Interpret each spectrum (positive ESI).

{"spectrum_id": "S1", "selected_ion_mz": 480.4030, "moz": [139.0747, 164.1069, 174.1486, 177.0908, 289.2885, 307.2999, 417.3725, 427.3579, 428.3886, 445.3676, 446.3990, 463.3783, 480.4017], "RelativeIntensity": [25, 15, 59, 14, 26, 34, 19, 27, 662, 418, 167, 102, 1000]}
Mass differences fit NH3 to 463.3783, H2O + NH3 to 445.3676. Candidate ion formulas, none certain: C29H54NO4+ 0.78. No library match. Observed at 5.0 min.

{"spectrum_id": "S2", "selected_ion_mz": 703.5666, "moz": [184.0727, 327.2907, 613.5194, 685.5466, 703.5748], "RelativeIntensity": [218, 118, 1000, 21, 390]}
Candidate ion formulas, none certain: C47H75O4+ 0.34. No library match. Observed at 5.6 min.

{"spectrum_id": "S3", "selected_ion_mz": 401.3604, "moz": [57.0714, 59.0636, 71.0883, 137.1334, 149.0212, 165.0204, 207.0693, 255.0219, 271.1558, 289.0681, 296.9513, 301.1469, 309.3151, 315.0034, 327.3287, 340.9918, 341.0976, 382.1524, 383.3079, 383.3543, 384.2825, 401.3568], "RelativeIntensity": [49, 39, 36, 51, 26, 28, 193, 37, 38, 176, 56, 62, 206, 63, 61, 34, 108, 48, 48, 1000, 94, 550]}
Low-mass fragments fit 137.1334 C10H17+. Candidate ion formulas, none certain: C24H49O4+ 0.11. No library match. Observed at 5.1 min.

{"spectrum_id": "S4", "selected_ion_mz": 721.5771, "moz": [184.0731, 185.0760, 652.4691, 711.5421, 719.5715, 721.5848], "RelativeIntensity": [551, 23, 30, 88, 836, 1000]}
Tentatively the lipid SM 34:1;O3 (C39H79N2O7P, [M+H]+). The selected precursor is its M+2 isotope peak. Estimated probability 0.68. Observed at 5.5 min.

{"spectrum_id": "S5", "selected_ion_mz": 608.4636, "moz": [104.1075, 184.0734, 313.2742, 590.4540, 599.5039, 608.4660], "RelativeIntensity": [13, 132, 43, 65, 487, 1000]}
Mass differences fit H2O to 590.4540. Peaks explained: 590.4540 C32H65NO6P+, 313.2742 C19H37O3+, 184.0734 C5H15NO4P+. Composition C32H67NO7P+; not identified further. Observed at 5.2 min.

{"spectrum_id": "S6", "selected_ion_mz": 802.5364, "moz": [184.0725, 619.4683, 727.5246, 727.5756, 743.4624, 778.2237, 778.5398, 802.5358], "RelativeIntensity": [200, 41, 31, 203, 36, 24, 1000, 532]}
Likely the lipid PC 36:5 (C44H78NO8P, [M+Na]+). This ion alone may not settle the call. Estimated probability 0.72. Observed at 5.5 min.

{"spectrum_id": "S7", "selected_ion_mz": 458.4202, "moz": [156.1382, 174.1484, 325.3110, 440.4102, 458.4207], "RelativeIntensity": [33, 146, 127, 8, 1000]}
C27H56NO4+; most likely C27H55NO4 as [M+H]+. No structure assigned. Likely class: Fatty Acyls. Estimated probability 0.94. Observed at 5.2 min.
Ranked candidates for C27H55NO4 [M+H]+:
  10% CCCCCCCCCCCCCCCCCC(=O)OC(C)CN(CC(C)O)CC(C)O (in silico)
  90% none of these

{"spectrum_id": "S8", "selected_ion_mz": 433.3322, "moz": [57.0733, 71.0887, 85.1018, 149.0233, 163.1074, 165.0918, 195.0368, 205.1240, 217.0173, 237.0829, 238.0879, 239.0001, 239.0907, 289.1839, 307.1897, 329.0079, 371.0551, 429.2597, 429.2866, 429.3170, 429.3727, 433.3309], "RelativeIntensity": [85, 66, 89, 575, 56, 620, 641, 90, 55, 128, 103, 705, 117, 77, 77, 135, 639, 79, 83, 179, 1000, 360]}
Fragments: 307.1897 C18H27O4+, 205.1240 C13H17O2+, 165.0918 C10H13O2+, 149.0233 C8H5O3+, 85.1018 C6H13+. C27H45O4+; most likely C27H44O4 as [M+H]+. No structure assigned. Some main peaks are unassigned, so the spectrum may be mixed. Observed at 5.2 min.

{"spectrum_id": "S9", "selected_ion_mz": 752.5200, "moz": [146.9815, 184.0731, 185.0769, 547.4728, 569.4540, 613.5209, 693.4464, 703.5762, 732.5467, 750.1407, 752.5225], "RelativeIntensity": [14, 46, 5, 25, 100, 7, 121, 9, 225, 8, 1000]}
Mass differences fit C3H9N to 693.4464. Main product ions: 693.4464 C37H67NaO8P+, 146.9815 C2H5NaO4P+. Tentative composition C40H76NNaO8P+. Likely class: Glycerophospholipids. Estimated probability 0.65. Observed at 5.6 min.

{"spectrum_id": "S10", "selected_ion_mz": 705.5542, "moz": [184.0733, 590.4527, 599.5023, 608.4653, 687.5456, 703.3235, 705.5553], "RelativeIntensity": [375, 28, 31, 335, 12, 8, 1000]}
C38H78N2O7P+; most likely C38H77N2O7P as [M+H]+. No structure assigned. A better scan would help confirm this. Estimated probability 0.74. Observed at 5.2 min.

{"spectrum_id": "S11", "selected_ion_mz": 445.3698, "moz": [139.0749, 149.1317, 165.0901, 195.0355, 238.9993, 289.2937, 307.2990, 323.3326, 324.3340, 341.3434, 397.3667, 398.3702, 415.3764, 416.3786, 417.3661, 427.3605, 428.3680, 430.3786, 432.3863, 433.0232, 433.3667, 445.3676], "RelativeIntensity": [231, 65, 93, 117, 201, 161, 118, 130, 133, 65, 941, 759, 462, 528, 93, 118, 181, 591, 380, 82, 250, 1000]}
Mass differences fit H2O to 427.3605. Tentative composition C29H49O3+. A better scan would help confirm this. Some main peaks are unassigned, so the spectrum may be mixed. Observed at 5.5 min.

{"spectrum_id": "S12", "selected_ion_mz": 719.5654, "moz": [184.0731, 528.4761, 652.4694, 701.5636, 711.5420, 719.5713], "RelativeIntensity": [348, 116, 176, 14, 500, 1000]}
Tentative composition C39H80N2O7P+. A better scan would help confirm this. Observed at 5.5 min.

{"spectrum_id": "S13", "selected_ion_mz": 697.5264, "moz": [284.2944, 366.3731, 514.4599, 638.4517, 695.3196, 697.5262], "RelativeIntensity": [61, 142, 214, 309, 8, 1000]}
Assigned ions: 638.4517 C34H66NNaO6P+, 514.4599 C32H61NNaO2+, 366.3731 C24H48NO+, 284.2944 C18H38NO+. Tentative composition C37H75N2NaO6P+. Likely class: Sphingolipids. Estimated probability 0.68. Observed at 5.1 min.

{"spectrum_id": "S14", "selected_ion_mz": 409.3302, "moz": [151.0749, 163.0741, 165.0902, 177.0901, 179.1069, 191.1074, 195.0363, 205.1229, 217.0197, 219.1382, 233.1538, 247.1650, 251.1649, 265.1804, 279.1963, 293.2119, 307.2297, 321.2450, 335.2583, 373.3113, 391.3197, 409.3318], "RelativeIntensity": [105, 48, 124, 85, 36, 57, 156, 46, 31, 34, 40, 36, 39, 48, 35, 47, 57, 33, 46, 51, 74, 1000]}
Mass differences fit H2O to 391.3197, 2 H2O to 373.3113. Formula: undetermined. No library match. Observed at 5.0 min.

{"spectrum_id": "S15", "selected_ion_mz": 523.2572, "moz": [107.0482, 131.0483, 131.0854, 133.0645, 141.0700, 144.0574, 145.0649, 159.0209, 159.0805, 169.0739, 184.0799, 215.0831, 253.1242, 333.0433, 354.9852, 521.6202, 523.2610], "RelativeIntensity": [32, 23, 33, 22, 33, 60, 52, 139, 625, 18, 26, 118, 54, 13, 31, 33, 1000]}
Low-mass fragments fit 141.0700 C11H9+, 131.0854 C10H11+. Formula: undetermined. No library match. Observed at 5.3 min.

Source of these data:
Species: Mus musculus
Method: QTOF positive mode
Treatment: control diet (maternal)
Time: 10.5 months of age
Material: plasma
Title: Metabolomics Workbench ST000779 - GNPS - Lipidomics pilot project for mice exposure to bisphenol A and high fat diets
